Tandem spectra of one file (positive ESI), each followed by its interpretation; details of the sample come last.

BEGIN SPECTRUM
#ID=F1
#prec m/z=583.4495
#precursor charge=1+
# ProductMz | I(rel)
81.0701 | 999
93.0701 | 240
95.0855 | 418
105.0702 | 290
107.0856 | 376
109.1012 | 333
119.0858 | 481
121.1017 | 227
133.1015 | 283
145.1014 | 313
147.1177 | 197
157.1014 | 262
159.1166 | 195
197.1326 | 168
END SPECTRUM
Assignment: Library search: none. Ranked ion formulas (unconfirmed): C41H59O2+ 0.36. Small ions: 159.1166 C12H15+, 157.1014 C12H13+, 145.1014 C11H13+, 133.1015 C10H13+, 121.1017 C9H13+, 119.0858 C9H11+, 109.1012 C8H13+, 107.0856 C8H11+, 105.0702 C8H9+, 95.0855 C7H11+, 93.0701 C7H9+, 81.0701 C6H9+.

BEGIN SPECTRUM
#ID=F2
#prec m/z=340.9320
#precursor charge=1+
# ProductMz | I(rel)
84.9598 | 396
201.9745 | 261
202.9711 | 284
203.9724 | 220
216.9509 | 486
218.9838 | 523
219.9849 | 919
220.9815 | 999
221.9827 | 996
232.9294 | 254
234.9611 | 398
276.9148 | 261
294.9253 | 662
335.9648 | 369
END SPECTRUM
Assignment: Likely inorganic or metal-containing ion. (p = 0.65).

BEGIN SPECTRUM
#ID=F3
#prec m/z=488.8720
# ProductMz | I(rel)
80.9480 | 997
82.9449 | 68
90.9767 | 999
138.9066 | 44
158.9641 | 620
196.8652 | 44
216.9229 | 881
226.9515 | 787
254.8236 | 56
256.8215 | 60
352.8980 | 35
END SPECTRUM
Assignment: Likely inorganic or metal-containing ion. (p = 0.80).

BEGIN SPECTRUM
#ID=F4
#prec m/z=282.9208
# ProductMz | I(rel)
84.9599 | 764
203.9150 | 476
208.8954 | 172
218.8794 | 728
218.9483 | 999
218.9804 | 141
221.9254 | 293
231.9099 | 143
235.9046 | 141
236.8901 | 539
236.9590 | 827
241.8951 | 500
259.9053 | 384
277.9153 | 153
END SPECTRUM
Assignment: Likely inorganic or metal-containing ion. (p = 0.80).

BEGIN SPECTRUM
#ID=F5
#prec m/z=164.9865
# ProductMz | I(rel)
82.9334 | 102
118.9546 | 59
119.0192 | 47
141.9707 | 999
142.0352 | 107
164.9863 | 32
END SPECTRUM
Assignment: Likely inorganic or metal-containing ion. (p = 0.80).

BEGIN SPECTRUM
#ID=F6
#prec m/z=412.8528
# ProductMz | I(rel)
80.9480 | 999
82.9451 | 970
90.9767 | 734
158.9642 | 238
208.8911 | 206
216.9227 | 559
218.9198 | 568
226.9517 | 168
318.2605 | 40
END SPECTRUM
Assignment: Likely inorganic or metal-containing ion. (p = 0.80).

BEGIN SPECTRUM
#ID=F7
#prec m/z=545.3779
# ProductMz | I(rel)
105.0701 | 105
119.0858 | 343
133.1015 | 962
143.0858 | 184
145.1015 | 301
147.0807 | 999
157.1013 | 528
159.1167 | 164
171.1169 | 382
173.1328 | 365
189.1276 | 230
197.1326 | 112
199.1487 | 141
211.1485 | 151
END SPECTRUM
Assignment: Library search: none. Ranked ion formulas (unconfirmed): C40H49O+ 0.79. If C40H49O+: main product ions: 211.1485 C16H19+, 199.1487 C15H19+, 197.1326 C15H17+, 189.1276 C13H17O+, 173.1328 C13H17+, 171.1169 C13H15+, 159.1167 C12H15+, 157.1013 C12H13+, 147.0807 C10H11O+, 145.1015 C11H13+, 143.0858 C11H11+, 133.1015 C10H13+, 119.0858 C9H11+, 105.0701 C8H9+.

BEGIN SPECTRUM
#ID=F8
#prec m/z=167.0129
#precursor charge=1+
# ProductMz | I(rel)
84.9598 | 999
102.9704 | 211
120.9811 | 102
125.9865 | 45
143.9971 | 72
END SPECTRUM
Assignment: Likely inorganic or metal-containing ion. (p = 0.80).

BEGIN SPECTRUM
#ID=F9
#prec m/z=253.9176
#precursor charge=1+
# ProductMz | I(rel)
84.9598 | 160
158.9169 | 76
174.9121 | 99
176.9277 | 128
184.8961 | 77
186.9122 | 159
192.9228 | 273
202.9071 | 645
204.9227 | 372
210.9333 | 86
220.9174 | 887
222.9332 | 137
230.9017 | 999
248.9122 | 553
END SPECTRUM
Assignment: Likely inorganic or metal-containing ion. (p = 0.80).

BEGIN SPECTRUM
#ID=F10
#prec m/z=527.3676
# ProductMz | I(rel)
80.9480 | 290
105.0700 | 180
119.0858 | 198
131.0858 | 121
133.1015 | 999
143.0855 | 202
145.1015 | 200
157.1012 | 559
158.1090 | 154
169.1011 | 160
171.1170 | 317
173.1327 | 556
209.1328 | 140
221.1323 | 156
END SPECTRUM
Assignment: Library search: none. Ranked ion formulas (unconfirmed): C40H47+ 0.78. If C40H47+: fragment formulas: 221.1323 C17H17+, 209.1328 C16H17+, 173.1327 C13H17+, 171.1170 C13H15+, 169.1011 C13H13+, 157.1012 C12H13+, 145.1015 C11H13+, 143.0855 C11H11+, 133.1015 C10H13+, 131.0858 C10H11+, 119.0858 C9H11+, 105.0700 C8H9+.

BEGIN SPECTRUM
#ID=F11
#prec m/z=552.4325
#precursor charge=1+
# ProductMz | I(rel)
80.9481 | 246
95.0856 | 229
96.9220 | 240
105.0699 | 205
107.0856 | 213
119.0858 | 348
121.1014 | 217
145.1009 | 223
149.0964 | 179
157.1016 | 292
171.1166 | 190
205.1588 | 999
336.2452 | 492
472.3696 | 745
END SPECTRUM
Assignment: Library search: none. No formula scored well. Small ions: 171.1166 C13H15+, 157.1016 C12H13+, 149.0964 C10H13O+, 145.1009 C11H13+, 121.1014 C9H13+, 119.0858 C9H11+, 107.0856 C8H11+, 105.0699 C8H9+, 95.0856 C7H11+.

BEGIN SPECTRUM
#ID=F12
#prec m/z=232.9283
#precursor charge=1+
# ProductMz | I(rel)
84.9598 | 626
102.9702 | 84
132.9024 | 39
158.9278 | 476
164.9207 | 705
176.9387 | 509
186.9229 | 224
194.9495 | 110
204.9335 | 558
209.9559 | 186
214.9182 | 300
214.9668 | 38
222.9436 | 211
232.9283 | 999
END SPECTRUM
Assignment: Likely inorganic or metal-containing ion. (p = 0.80).

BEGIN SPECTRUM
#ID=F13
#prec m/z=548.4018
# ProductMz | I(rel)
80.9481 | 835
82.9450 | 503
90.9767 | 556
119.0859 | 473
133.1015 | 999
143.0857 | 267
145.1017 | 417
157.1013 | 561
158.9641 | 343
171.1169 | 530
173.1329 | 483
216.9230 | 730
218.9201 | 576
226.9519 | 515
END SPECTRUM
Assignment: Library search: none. No formula scored well. Small ions: 173.1329 C13H17+, 171.1169 C13H15+, 157.1013 C12H13+, 145.1017 C11H13+, 143.0857 C11H11+, 133.1015 C10H13+, 119.0859 C9H11+.

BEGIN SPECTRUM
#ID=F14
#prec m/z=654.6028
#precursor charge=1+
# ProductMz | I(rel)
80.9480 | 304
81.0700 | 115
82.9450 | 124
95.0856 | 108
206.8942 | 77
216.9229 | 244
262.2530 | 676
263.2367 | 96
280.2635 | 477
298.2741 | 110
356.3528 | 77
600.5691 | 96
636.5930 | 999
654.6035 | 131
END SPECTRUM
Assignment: Likely formula C40H79NO5 ([M+H]+, ion C40H80NO5+). (p = 0.99).
Fragment ions: m/z 81.0700 C6H9+; m/z 95.0856 C7H11+; m/z 262.2530 C18H32N+; m/z 263.2367 C18H31O+; m/z 280.2635 C18H34NO+; m/z 298.2741 C18H36NO2+; m/z 356.3528 C22H46NO2+; m/z 636.5930 C40H78NO4+ (loss of H2O); m/z 654.6035 precursor

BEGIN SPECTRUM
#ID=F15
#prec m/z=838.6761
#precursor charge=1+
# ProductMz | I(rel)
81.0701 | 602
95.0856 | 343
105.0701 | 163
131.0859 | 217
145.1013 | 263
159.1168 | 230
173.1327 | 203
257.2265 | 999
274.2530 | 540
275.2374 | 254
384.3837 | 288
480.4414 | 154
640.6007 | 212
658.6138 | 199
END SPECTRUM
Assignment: Likely the lipid HexCer 43:3;O3 (C49H91NO9, [M+H]+). (p = 0.84).
Fragment ions: m/z 81.0701 C6H9+; m/z 95.0856 C7H11+; m/z 105.0701 C8H9+; m/z 131.0859 C10H11+; m/z 145.1013 C11H13+; m/z 159.1168 C12H15+; m/z 173.1327 C13H17+; m/z 257.2265 C19H29+; m/z 274.2530 C19H32N+; m/z 275.2374 C19H31O+; m/z 384.3837 C24H50NO2+; m/z 480.4414 C30H58NO3+; m/z 658.6138 C43H80NO3+

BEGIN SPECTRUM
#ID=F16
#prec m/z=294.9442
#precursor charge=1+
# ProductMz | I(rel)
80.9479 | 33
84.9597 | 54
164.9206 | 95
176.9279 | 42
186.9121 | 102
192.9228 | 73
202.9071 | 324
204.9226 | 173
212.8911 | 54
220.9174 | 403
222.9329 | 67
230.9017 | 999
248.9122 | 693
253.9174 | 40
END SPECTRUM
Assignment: Likely inorganic or metal-containing ion. (p = 0.80).

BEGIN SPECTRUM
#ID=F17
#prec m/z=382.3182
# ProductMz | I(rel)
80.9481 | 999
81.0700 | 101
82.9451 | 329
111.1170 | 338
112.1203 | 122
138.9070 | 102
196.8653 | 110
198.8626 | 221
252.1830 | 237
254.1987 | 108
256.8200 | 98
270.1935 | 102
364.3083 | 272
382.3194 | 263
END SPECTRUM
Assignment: Tentative composition C27H41O+. What was isolated is the M+1 isotope of that ion.

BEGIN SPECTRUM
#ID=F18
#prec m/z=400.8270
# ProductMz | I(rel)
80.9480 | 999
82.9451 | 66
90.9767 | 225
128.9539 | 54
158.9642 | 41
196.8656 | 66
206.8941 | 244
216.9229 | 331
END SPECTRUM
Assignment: Likely inorganic or metal-containing ion. (p = 0.80).

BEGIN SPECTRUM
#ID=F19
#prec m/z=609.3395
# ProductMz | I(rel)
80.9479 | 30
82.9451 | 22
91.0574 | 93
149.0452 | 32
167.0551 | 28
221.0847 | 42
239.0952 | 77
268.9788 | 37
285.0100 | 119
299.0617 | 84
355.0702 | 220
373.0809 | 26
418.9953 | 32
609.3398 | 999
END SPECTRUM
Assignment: Likely siloxane background ion. (p = 0.95).

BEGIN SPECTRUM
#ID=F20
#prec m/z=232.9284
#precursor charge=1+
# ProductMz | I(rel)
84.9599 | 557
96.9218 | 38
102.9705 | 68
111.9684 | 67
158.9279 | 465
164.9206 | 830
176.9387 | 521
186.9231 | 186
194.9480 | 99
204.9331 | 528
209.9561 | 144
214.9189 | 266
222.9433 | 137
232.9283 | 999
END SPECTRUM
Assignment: Likely inorganic or metal-containing ion. (p = 0.80).

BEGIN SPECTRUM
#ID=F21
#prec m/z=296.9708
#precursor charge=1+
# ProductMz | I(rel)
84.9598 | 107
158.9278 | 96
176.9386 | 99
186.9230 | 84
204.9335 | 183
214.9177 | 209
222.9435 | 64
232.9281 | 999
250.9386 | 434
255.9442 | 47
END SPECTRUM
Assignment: Likely inorganic or metal-containing ion. (p = 0.80).

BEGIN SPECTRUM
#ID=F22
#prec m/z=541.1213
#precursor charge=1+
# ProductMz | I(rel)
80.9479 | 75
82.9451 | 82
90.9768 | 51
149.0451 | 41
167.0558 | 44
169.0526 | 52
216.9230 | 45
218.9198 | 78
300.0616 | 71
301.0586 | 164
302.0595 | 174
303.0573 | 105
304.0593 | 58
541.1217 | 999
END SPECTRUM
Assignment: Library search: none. No formula scored well. Small ions: 149.0451 C5H9O5+.

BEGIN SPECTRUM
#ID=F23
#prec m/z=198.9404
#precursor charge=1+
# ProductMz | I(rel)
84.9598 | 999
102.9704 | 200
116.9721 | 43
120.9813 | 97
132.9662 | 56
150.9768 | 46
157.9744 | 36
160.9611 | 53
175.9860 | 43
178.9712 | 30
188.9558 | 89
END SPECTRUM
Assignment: Likely inorganic or metal-containing ion. (p = 0.80).

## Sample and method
Mass spectrometer: Q Exactive
Preparation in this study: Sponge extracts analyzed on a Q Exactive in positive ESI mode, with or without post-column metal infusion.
Sample metadata: method: positive mode, V/Ca/Mg infusion; material: sponge extract
Dataset: 06102022 QE pos-mode
Keywords: sponge, metal, halogen
Repository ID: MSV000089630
